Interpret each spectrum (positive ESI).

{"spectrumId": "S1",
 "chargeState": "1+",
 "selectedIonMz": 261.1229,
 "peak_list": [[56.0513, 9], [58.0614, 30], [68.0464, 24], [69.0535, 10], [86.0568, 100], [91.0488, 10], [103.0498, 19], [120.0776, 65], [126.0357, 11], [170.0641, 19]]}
Tentative composition C14H17N2O3+. A better scan would help confirm this. Much of the strong signal is not assigned to this ion. Observed at 75 s.

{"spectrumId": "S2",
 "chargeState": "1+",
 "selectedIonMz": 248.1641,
 "peak_list": [[53.0388, 39, "C4H5+ loss of C11H17NO2"], [55.0178, 26, "C3H3O+ loss of C12H19NO"], [55.0539, 33, "C4H7+ loss of C11H15NO2"], [67.0537, 58, "C5H7+ loss of C10H15NO2"], [70.0653, 56, "C4H8N+ loss of C11H14O2"], [79.0552, 25, "C6H7+ loss of C9H15NO2"], [81.0697, 100, "C6H9+ loss of C9H13NO2"], [93.0688, 14, "C7H9+ loss of C8H13NO2"], [95.0843, 26, "C7H11+ loss of C8H11NO2"], [96.0449, 82, "C5H6NO+ loss of C10H16O"]]}
C15H22NO2+; most likely C15H21NO2 as [M+H]+. No structure assigned. Observed at 100 s.
Possible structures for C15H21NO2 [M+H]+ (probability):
- CC=CC=CCCC(=O)C(C)C(=O)N1C=CCC1 (in silico): 12%
- not listed: 88%

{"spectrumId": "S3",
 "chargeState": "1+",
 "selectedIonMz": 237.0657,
 "peak_list": [[114.0334, 34], [127.0538, 57, "C10H7+ loss of C4H2N2O2"], [128.0526, 12], [154.0646, 100, "C11H8N+ loss of C3HNO2"], [155.0689, 12], [166.0630, 15, "C12H8N+ loss of C2HNO2"], [180.0646, 12], [181.0760, 27, "C12H9N2+ loss of C2O2"], [192.0664, 17], [193.0798, 16]]}
C14H9N2O2+; most likely C14H8N2O2 as [M+H]+. No structure assigned. Observed at 119 s.
Possible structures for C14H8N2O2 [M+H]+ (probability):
- indazolo[2,3-a][3,1]benzoxazin-5-one, O=c1oc2c3ccccc3nn2c2ccccc12: 19%
- Quinolactacide, O=C1c2c([nH]c3ccccc3c2=O)-c2cccn21: 15%
- not listed: 66%

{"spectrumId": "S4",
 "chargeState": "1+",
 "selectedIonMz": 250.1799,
 "peak_list": [[55.0548, 100, "C4H7+ loss of C11H17NO2"], [67.0548, 21, "C5H7+ loss of C10H17NO2"], [68.0492, 29, "C4H6N+ loss of C11H18O2"], [69.0689, 18, "C5H9+ loss of C10H15NO2"], [70.0655, 33, "C4H8N+ loss of C11H16O2"], [79.0550, 15, "C6H7+ loss of C9H17NO2"], [81.0696, 25, "C6H9+ loss of C9H15NO2"], [91.0539, 10, "C7H7+ loss of C8H17NO2"], [96.0446, 35, "C5H6NO+ loss of C10H18O"], [109.0989, 14, "C8H13+ loss of C7H11NO2"]]}
C15H24NO2+; most likely C15H23NO2 as [M+H]+. No structure assigned. Observed at 141 s.
Possible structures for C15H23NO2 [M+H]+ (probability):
- 1-(2,3-dihydro-1H-pyrrol-1-yl)-2-methyldec-8-ene-1,3-dione, CC=CCCCCC(=O)C(C)C(=O)N1C=CCC1: 18%
- not listed: 82%

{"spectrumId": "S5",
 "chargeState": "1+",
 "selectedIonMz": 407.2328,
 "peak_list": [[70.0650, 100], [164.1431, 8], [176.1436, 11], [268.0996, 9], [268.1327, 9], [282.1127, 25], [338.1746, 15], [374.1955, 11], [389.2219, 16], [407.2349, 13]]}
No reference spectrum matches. Formula candidates: C20H36N2NaO3S+ 0.09. Neutral losses: H2O to 389.2219. Low-mass fragments fit 70.0650 C4H8N+. Observed at 146 s.

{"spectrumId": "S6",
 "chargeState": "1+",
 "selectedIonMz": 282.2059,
 "peak_list": [[55.0535, 88, "C4H7+"], [67.0544, 64, "C5H7+"], [79.0531, 63, "C6H7+"], [81.0700, 70, "C6H9+"], [83.0706, 36], [84.0798, 59, "C5H10N+ loss of C11H18O3"], [112.0765, 49, "C6H10NO+ loss of C10H18O2"], [150.0911, 100, "C9H12NO+ loss of C7H16O2"], [151.0989, 44], [164.1054, 45, "C10H14NO+ loss of C6H14O2"]]}
Tentative composition C16H28NO3+. Observed at 152 s.

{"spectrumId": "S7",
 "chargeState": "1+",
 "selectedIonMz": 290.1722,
 "peak_list": [[57.0363, 19], [57.0706, 100, "C4H9+"], [71.0148, 31], [81.0684, 37], [83.0608, 25], [93.0690, 33], [97.0653, 40, "C6H9O+ loss of C9H16NNaO2"], [100.1131, 18, "C6H14N+ loss of C9H11NaO3"], [107.0862, 60, "C8H11+ loss of C7H14NNaO3"], [235.0974, 29]]}
C15H25NNaO3+; most likely C15H25NO3 as [M+Na]+. No structure assigned. This ion alone may not settle the call. Observed at 162 s.

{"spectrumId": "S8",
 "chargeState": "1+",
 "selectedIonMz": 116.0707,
 "peak_list": [[58.0644, 27, "C3H8N+ loss of C2H2O2"], [68.0474, 12, "C4H6N+ loss of CH4O2"], [70.0653, 100, "C4H8N+ pyrrolinium (proline/pyrrolidine immonium)"], [71.0690, 8], [90.9053, 6]]}
[M+H]+ of C5H9NO2, probably Proline, O=C(O)C1CCCN1. Class: Carboxylic acids and derivatives. Observed at 168 s.
Possible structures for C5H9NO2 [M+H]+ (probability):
- Proline, O=C(O)C1CCCN1: 89%
- not listed: 11%

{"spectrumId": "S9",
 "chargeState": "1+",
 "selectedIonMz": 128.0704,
 "peak_list": [[55.0547, 8, "C4H7+ loss of C2H3NO2"], [55.9321, 20], [57.9327, 10], [58.0631, 100, "C3H8N+ loss of C3H2O2"], [58.9429, 34], [59.9278, 15], [67.0538, 22, "C5H7+ loss of CH3NO2"], [72.0801, 9, "C4H10N+ loss of C2O2"], [84.0820, 22, "C5H10N+ loss of CO2"], [126.0404, 10]]}
C6H10NO2+; most likely C6H9NO2 as [M+H]+. No structure assigned. Observed at 172 s.

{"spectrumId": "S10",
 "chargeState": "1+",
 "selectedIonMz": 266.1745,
 "peak_list": [[55.0540, 100, "C4H7+"], [57.0330, 36, "C3H5O+"], [58.0641, 40, "C3H8N+"], [69.0668, 33], [70.0637, 24, "C4H8N+ loss of C11H16O3"], [71.0471, 21, "C4H7O+ loss of C11H17NO2"], [86.0590, 53, "C4H8NO+ loss of C11H16O2"], [97.0646, 26, "C6H9O+ loss of C9H15NO2"], [126.0636, 21], [132.0533, 17]]}
C15H24NO3+; most likely C15H23NO3 as [M+H]+. No structure assigned. Observed at 182 s.

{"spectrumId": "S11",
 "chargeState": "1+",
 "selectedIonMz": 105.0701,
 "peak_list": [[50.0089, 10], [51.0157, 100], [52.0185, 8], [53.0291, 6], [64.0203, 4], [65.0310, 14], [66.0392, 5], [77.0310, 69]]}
Tentative composition C8H9+. A better scan would help confirm this. Much of the strong signal is not assigned to this ion. Observed at 183 s.

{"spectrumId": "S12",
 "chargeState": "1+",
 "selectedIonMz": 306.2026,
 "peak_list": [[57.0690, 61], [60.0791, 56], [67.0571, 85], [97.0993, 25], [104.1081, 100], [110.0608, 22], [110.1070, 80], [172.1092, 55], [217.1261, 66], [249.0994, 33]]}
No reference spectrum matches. No formula scored well. Low-mass fragments fit 104.1081 C5H14NO+, 97.0993 C7H13+, 60.0791 C3H10N+, 57.0690 C4H9+. Observed at 186 s.

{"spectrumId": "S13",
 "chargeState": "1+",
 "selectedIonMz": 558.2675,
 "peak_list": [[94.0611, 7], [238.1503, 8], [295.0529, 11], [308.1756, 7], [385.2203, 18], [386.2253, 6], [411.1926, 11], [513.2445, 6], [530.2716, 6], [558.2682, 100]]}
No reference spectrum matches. No formula scored well. Neutral losses: CO to 530.2716, CH3NO to 513.2445. Observed at 199 s.

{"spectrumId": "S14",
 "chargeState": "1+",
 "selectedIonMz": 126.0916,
 "peak_list": [[53.0397, 15, "C4H5+ loss of C3H7NO"], [55.0145, 29], [55.0522, 31, "C4H7+ loss of C3H5NO"], [57.0307, 32], [57.9325, 7], [68.0476, 40, "C4H6N+ loss of C3H6O"], [70.0633, 100, "C4H8N+ loss of C3H4O"]]}
Composition C7H12NO+; not identified further. A better scan would help confirm this. Observed at 211 s.
Possible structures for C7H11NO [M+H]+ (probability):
- CCC(=O)C1=NCCC1: 15%
- 3-prop-2-ynoxypyrrolidine, C#CCOC1CCNC1: 5%
- not listed: 80%

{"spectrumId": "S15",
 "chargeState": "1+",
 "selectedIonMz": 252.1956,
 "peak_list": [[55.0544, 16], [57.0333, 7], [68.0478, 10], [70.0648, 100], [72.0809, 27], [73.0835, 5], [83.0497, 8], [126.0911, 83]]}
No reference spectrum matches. Formula candidates: C15H26NO2+ 0.61. Top candidate: [M+H]+ of C15H25NO2. Assuming C15H26NO2+: fragment formulas: 126.0911 C7H12NO+, 83.0497 C5H7O+, 72.0809 C4H10N+, 70.0648 C4H8N+, 68.0478 C4H6N+, 57.0333 C3H5O+, 55.0544 C4H7+. Observed at 212 s.

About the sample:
The study covers: Scopulariopsis sp, Beauveria sp.
Acquired on: 6545 Quadrupole Time-of-Flight
Sample metadata: strain: CMB-F638; extract: ethyl acetate; material: fungal culture extract
Study: FISH LIBRARY Lipodepsipeptides
Accession: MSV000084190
